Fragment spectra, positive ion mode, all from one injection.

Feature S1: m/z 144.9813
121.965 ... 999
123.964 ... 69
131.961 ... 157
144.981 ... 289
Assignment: Reads as inorganic or metal-containing ion. Observed at 14.1 min.

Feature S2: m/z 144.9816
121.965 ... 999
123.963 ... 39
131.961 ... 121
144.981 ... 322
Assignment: Reads as inorganic or metal-containing ion. Observed at 14.1 min.

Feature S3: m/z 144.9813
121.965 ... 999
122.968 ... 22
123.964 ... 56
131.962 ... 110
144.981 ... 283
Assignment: Reads as inorganic or metal-containing ion. Observed at 14.2 min.

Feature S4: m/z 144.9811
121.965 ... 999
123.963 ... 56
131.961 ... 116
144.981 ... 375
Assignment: Reads as inorganic or metal-containing ion. Observed at 14.2 min.

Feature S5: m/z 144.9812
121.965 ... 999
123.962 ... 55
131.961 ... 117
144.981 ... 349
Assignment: Reads as inorganic or metal-containing ion. Observed at 14.2 min.

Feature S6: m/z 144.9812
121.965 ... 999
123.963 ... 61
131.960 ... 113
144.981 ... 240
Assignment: Reads as inorganic or metal-containing ion. Observed at 14.2 min.

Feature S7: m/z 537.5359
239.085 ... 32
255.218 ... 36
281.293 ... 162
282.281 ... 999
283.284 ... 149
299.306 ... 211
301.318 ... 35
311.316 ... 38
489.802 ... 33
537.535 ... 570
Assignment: [M+H]+ of C34H68N2O2; a weak lead is N-[2-(hexadecanoylamino)ethyl]hexadecanamide, CCCCCCCCCCCCCCCC(=O)NCCNC(=O)CCCCCCCCCCCCCCC or something close to it. Class: Fatty Acyls. Observed at 14.2 min.
Chance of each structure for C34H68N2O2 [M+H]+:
  N-[2-(hexadecanoylamino)ethyl]hexadecanamide, CCCCCCCCCCCCCCCC(=O)NCCNC(=O)CCCCCCCCCCCCCCC: 64%
  not listed: 36%
Fragment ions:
  281.293 C18H37N2+
  282.281 C18H36NO+
  299.306 C18H39N2O+
  537.535 C34H69N2O2+ precursor

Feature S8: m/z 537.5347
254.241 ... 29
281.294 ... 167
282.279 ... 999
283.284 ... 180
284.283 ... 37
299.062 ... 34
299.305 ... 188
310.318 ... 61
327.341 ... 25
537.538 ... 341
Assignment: [M+H]+ of C34H68N2O2; a weak lead is N-[2-(hexadecanoylamino)ethyl]hexadecanamide, CCCCCCCCCCCCCCCC(=O)NCCNC(=O)CCCCCCCCCCCCCCC or something close to it. Class: Fatty Acyls. Observed at 14.2 min.
Chance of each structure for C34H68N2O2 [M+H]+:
  N-[2-(hexadecanoylamino)ethyl]hexadecanamide, CCCCCCCCCCCCCCCC(=O)NCCNC(=O)CCCCCCCCCCCCCCC: 66%
  not listed: 34%
Fragment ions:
  281.294 C18H37N2+
  282.279 C18H36NO+
  299.305 C18H39N2O+
  537.538 C34H69N2O2+ precursor

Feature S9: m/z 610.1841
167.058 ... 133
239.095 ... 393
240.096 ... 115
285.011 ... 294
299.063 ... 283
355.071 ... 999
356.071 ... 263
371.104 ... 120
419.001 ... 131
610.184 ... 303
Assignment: Reads as siloxane background ion. This scan alone may not settle the call. Observed at 14.3 min.

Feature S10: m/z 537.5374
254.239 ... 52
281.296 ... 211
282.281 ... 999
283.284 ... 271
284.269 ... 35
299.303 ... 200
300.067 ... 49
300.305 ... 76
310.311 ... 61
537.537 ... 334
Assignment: [M+H]+ of C34H68N2O2; a weak lead is N-[2-(hexadecanoylamino)ethyl]hexadecanamide, CCCCCCCCCCCCCCCC(=O)NCCNC(=O)CCCCCCCCCCCCCCC or something close to it. Class: Fatty Acyls. Observed at 14.3 min.
Chance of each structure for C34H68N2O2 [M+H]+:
  N-[2-(hexadecanoylamino)ethyl]hexadecanamide, CCCCCCCCCCCCCCCC(=O)NCCNC(=O)CCCCCCCCCCCCCCC: 65%
  not listed: 35%
Fragment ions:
  281.296 C18H37N2+
  282.281 C18H36NO+
  299.303 C18H39N2O+
  310.311 C20H40NO+
  537.537 C34H69N2O2+ precursor

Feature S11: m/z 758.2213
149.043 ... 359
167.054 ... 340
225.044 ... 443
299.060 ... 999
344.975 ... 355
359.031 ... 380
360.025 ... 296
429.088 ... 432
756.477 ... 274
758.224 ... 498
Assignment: Reads as siloxane background ion. This scan alone may not settle the call. Observed at 14.3 min.

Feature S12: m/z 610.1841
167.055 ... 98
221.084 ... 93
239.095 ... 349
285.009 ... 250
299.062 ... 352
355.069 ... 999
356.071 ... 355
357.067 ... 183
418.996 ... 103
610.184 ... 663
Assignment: Reads as siloxane background ion. Observed at 14.3 min.

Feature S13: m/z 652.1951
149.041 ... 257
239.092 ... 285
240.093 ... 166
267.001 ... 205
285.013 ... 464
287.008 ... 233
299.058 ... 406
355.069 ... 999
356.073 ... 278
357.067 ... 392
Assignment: Reads as siloxane background ion. Observed at 14.3 min.

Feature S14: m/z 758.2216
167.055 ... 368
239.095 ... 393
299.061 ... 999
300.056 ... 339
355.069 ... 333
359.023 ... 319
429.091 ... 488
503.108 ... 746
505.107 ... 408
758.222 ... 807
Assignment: Reads as siloxane background ion. This scan alone may not settle the call. Observed at 14.4 min.

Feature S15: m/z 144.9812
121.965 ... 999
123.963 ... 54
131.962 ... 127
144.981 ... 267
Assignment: Reads as inorganic or metal-containing ion. Observed at 14.5 min.

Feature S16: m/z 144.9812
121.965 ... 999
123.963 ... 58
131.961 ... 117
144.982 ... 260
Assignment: Reads as inorganic or metal-containing ion. Observed at 14.5 min.

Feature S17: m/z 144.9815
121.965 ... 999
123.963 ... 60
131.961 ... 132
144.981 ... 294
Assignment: Reads as inorganic or metal-containing ion. Observed at 14.5 min.

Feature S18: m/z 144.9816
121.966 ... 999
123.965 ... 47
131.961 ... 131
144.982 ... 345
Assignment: Reads as inorganic or metal-containing ion. Observed at 14.5 min.

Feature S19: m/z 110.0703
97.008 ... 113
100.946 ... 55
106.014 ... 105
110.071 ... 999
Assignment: Ion formula probably C5H8N3+. This scan alone may not settle the call. Observed at 14.6 min.

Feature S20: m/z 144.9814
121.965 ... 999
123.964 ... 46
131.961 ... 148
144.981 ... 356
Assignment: Reads as inorganic or metal-containing ion. Observed at 14.6 min.

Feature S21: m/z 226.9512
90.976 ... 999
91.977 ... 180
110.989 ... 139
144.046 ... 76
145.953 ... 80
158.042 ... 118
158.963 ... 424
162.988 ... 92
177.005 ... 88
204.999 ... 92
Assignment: Reads as inorganic or metal-containing ion. Observed at 14.6 min.

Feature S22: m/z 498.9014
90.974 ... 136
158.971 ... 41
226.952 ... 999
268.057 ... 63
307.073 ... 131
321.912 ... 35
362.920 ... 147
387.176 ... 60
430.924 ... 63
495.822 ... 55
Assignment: Reads as inorganic or metal-containing ion. Observed at 14.6 min.

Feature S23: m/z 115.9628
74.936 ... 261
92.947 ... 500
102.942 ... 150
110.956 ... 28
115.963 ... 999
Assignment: Reads as inorganic or metal-containing ion. This scan alone may not settle the call. Observed at 14.6 min.

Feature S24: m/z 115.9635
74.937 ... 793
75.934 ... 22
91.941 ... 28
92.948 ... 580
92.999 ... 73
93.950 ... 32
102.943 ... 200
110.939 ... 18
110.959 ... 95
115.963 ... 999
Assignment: Reads as inorganic or metal-containing ion. Observed at 14.7 min.

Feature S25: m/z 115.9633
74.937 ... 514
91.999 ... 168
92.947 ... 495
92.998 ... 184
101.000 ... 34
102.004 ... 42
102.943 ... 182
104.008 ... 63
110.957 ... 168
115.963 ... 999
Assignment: Reads as inorganic or metal-containing ion. This scan alone may not settle the call. Observed at 14.7 min.

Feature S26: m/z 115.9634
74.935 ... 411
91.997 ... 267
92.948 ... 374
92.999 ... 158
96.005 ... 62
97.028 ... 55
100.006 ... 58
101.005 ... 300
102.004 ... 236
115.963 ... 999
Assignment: Reads as inorganic or metal-containing ion. This scan alone may not settle the call. Observed at 14.7 min.

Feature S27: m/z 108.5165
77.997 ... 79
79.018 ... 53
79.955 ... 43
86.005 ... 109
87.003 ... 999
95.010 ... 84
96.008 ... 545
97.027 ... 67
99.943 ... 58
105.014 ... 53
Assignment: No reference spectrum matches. No formula scored well. Observed at 14.7 min.

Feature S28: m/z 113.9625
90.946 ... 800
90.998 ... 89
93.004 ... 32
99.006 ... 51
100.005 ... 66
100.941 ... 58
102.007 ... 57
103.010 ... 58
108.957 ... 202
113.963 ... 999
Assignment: Reads as inorganic or metal-containing ion. Observed at 14.7 min.

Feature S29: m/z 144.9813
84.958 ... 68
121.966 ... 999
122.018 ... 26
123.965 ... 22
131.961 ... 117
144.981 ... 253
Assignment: Reads as inorganic or metal-containing ion. Observed at 14.8 min.

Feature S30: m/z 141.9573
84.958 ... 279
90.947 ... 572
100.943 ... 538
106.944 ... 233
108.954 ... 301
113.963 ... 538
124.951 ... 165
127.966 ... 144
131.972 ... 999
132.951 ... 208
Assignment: Reads as inorganic or metal-containing ion. Observed at 14.8 min.

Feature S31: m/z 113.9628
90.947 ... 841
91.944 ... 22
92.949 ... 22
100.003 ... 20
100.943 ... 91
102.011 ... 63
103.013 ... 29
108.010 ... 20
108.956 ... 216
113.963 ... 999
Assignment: Reads as inorganic or metal-containing ion. Observed at 14.8 min.

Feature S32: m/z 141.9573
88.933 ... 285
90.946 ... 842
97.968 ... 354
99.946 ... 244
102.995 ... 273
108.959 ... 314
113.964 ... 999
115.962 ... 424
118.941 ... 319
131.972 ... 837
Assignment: Reads as inorganic or metal-containing ion. Observed at 14.8 min.

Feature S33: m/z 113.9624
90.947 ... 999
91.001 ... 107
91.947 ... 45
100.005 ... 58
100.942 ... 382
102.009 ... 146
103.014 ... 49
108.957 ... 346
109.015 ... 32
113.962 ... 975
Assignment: Likely iron adduct ion: FeC2H4NO+. This scan alone may not settle the call. Observed at 14.8 min.

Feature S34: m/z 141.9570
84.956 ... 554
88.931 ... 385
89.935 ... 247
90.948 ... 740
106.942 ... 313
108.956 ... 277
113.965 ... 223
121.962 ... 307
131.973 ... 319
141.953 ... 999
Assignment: Reads as inorganic or metal-containing ion. This scan alone may not settle the call. Observed at 14.8 min.

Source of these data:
Species: Citrus sinensis
MS platform: maXis 4G
Extract: ethanol
Material: leaf
Strain: Valencia orange
Title: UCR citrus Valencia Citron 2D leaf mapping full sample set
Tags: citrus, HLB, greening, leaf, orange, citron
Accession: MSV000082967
